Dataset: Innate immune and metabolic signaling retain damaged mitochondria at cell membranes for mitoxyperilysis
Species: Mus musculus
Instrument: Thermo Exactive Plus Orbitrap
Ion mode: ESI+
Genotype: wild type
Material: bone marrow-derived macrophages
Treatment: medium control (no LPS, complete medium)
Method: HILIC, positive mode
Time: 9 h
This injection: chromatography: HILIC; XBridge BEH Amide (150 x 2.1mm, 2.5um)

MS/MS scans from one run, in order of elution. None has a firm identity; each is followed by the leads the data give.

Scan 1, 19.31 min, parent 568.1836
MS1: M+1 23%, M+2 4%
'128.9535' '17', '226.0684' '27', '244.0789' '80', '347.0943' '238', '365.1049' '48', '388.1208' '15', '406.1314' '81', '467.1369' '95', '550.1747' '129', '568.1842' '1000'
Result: Likely formula C20H35NO16 ([M+Na]+, ion C20H35NNaO16+). Class: Organooxygen compounds. (p = 0.99).
Candidates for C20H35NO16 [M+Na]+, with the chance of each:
- alpha-Gal-(1->4)-Gal-(1->4)-GlcNAc, CC(=O)NC1C(O)OC(CO)C(OC2OC(CO)C(OC3OC(CO)C(O)C(O)C3O)C(O)C2O)C1O, p=18%
- alpha-Man-(1->3)-Man-(1->4)-GlcNAc, CC(=O)NC1C(O)OC(CO)C(OC2OC(CO)C(O)C(OC3OC(CO)C(O)C(O)C3O)C2O)C1O, p=15%
- CC(=O)NC1C(O)OC(CO)C(OC2OC(C(O)CO)C(O)C2OC2OC(CO)C(O)C(O)C2O)C1O, p=4%
- not listed, p=63%
Annotated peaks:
- m/z 226.0684 C8H13NNaO5+
- m/z 244.0789 C8H15NNaO6+
- m/z 347.0943 C12H20NaO10+
- m/z 365.1049 C12H22NaO11+
- m/z 388.1208 C14H23NNaO10+
- m/z 406.1314 C14H25NNaO11+
- m/z 467.1369 C16H28NaO14+
- m/z 550.1747 C20H33NNaO15+ loss of H2O
- m/z 568.1842 precursor

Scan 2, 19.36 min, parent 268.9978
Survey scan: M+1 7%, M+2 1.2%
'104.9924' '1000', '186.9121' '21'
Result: Likely salt cluster ion: C6H9O6Na4+. (p = 0.97)

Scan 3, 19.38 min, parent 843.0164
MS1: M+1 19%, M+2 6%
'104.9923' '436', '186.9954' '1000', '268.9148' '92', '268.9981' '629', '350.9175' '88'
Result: Likely salt cluster ion: C20H30O20Na11+. (p = 0.66)
